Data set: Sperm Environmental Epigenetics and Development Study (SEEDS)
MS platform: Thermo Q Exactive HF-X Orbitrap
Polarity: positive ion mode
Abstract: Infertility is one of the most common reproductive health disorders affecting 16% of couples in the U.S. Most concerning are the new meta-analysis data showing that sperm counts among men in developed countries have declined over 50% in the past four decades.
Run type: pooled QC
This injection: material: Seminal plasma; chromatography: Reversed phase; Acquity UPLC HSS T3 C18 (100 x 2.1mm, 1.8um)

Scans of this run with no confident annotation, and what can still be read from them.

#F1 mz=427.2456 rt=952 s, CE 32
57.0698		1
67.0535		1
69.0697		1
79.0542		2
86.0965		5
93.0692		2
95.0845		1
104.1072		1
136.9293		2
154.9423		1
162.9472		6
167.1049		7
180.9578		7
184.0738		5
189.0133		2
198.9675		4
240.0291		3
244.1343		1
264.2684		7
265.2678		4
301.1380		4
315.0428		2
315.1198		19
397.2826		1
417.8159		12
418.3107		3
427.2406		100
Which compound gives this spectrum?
Low-mass fragments fit 104.1072 C5H14NO+, 86.0965 C5H12N+, 79.0542 C6H7+, 69.0697 C5H9+, 57.0698 C4H9+. No confident formula. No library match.

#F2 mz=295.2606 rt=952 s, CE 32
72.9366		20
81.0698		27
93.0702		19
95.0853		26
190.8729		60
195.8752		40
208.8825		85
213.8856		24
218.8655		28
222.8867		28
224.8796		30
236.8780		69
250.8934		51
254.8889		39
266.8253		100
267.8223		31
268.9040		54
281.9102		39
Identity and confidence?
Likely inorganic or metal-containing ion. The spectrum may be mixed.

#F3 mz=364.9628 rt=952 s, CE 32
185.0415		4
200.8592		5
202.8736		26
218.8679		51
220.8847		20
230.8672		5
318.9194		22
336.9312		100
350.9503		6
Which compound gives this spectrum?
Likely inorganic or metal-containing ion.

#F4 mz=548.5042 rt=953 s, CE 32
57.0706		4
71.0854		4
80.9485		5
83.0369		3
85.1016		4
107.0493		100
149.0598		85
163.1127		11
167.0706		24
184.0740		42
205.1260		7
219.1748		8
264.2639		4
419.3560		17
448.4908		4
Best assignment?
Low-mass fragments fit 167.0706 C9H11O3+, 107.0493 C7H7O+. No confident formula. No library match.

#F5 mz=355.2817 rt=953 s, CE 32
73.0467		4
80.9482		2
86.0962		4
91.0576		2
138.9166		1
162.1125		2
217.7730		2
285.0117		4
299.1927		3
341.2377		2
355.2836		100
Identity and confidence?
Likely siloxane background ion.

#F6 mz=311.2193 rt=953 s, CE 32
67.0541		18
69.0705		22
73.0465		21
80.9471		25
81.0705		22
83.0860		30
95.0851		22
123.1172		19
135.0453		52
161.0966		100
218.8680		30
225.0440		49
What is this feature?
Likely siloxane background ion. This scan alone may not settle the call. The spectrum may be mixed.

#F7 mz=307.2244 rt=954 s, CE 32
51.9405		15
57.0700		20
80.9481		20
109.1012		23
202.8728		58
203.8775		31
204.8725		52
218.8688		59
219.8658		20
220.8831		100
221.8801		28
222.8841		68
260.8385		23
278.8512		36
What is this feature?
The ion is C17H32NaO3+. Another ion of the same compound would help confirm this. Much of the strong signal is not assigned to this ion. The spectrum may be mixed.

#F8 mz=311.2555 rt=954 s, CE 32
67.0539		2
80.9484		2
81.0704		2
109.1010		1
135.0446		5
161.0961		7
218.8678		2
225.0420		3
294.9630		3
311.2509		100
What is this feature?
Low-mass fragments fit 109.1010 C8H13+, 81.0704 C6H9+, 67.0539 C5H7+. No confident formula. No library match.

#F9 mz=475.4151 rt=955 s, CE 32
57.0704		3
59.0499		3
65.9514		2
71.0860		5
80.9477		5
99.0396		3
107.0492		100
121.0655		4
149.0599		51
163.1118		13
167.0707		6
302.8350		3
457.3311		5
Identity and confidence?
[M+H]+ of C31H54O3; probably octadecyl 3-(3-tert-butyl-4-hydroxyphenyl)propanoate, CCCCCCCCCCCCCCCCCCOC(=O)CCc1ccc(O)c(C(C)(C)C)c1 or a near isomer.
Peaks:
167.0707 = C9H11O3+
163.1118 = C11H15O+
149.0599 = C9H9O2+
121.0655 = C8H9O+
107.0492 = C7H7O+
71.0860 = C5H11+
Candidates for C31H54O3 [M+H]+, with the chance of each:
octadecyl 3-(3-tert-butyl-4-hydroxyphenyl)propanoate, CCCCCCCCCCCCCCCCCCOC(=O)CCc1ccc(O)c(C(C)(C)C)c1 71%
tetradecyl 3-(3,5-ditert-butyl-4-hydroxyphenyl)propanoate, CCCCCCCCCCCCCCOC(=O)CCc1cc(C(C)(C)C)c(O)c(C(C)(C)C)c1 4%
none of these 25%

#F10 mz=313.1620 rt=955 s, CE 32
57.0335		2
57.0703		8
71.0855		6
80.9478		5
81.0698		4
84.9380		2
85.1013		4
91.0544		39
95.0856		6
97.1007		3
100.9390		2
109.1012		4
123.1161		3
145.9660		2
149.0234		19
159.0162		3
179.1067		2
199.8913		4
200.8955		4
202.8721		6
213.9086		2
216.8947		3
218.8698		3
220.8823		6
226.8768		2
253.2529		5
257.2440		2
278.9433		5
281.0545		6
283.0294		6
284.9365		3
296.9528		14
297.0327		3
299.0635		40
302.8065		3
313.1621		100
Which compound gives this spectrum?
Low-mass fragments fit 109.1012 C8H13+, 97.1007 C7H13+, 95.0856 C7H11+, 91.0544 C7H7+, 85.1013 C6H13+, 81.0698 C6H9+, 71.0855 C5H11+, 57.0703 C4H9+, 57.0335 C3H5O+. Often a marker: 91.0544 (benzyl or tropylium); isomers are possible. No confident formula. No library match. The spectrum may be mixed.

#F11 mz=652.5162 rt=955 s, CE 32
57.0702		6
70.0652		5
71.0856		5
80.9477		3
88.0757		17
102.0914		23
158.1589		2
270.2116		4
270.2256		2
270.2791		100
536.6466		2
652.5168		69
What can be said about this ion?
Formula candidates: C38H70NO7+ (score 0.54, explains 77%). Under C38H70NO7+: peaks explained: 270.2791 C17H36NO+, 102.0914 C5H12NO+, 88.0757 C4H10NO+, 71.0856 C5H11+, 70.0652 C4H8N+, 57.0702 C4H9+. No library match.

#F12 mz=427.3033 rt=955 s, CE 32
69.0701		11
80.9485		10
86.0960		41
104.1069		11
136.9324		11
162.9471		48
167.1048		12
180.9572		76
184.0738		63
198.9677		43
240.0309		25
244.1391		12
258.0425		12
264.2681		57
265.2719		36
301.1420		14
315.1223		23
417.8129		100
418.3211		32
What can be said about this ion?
Low-mass fragments fit 104.1069 C5H14NO+, 86.0960 C5H12N+, 69.0701 C5H9+. No confident formula. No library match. The spectrum may be mixed.

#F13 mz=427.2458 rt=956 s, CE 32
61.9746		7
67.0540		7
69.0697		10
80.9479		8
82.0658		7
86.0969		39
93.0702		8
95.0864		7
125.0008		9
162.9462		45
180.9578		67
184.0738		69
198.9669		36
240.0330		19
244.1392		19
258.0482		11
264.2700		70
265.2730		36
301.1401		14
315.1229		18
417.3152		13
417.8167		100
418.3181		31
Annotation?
Low-mass fragments fit 93.0702 C7H9+, 86.0969 C5H12N+, 69.0697 C5H9+, 67.0540 C5H7+. No confident formula. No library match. The spectrum may be mixed.

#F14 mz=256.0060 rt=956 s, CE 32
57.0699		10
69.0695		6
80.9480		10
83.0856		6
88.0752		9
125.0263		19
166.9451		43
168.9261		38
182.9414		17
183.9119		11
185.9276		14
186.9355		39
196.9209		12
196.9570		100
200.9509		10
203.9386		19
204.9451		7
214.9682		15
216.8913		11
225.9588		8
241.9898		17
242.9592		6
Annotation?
Likely inorganic or metal-containing ion.

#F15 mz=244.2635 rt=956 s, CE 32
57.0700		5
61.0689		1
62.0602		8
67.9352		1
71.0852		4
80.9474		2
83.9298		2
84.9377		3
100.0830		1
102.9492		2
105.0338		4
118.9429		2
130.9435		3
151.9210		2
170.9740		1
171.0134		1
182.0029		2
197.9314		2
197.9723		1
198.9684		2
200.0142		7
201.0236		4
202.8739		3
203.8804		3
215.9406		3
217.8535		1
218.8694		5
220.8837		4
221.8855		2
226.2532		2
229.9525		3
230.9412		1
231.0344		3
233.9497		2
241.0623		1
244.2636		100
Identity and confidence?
C15H34NO+; most likely C15H33NO as [M+H]+. No structure assigned.

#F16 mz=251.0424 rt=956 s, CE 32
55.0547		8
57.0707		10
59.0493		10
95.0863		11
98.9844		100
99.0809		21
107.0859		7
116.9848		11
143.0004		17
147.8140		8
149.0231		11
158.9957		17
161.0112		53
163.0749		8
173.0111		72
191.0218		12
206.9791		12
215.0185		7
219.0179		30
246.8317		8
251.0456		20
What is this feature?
Likely metal adduct ion. The spectrum may be mixed.
